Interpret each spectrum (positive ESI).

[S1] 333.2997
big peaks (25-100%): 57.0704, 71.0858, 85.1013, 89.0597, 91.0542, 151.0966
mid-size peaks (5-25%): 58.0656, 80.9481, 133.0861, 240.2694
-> Tentatively 2-[2-(2-tridecoxyethoxy)ethoxy]ethanol, CCCCCCCCCCCCCOCCOCCOCCO or a related isomer (C19H40O4, [M+H]+). Class: Organooxygen compounds. (p = 0.57). Observed at 5.0 min.
Possible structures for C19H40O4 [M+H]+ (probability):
  2-[2-(2-tridecoxyethoxy)ethoxy]ethanol, CCCCCCCCCCCCCOCCOCCOCCO 57%
  2-[2-[2-(11-methyldodecoxy)ethoxy]ethoxy]ethanol, CC(C)CCCCCCCCCCOCCOCCOCCO 6%
  not listed 37%
Annotated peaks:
  m/z 57.0704 C4H9+
  m/z 71.0858 C5H11+
  m/z 85.1013 C6H13+
  m/z 91.0542 C7H7+
  m/z 151.0966 C6H15O4+

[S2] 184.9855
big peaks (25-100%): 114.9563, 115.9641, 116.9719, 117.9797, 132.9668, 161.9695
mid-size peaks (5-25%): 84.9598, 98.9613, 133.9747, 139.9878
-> Reads as inorganic or metal-containing ion. (p = 0.80). Observed at 5.0 min.

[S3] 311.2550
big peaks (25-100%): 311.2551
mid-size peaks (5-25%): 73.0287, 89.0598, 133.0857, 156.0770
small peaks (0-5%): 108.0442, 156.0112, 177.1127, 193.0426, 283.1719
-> Tentatively the lipid MG O-14:0 (C17H36O3, [M+Na]+). This ion alone may not settle the call. (p = 0.54). Observed at 5.0 min.
Annotated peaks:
  m/z 73.0287 C3H5O2+
  m/z 311.2551 C17H36NaO3+ precursor

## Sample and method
Source given for the study: environmental samples
Instrument: Q Exactive
Preparation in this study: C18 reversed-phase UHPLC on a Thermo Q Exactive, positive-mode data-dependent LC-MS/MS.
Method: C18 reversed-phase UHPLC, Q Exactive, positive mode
Study: EMP 500 Metabolomics
MassIVE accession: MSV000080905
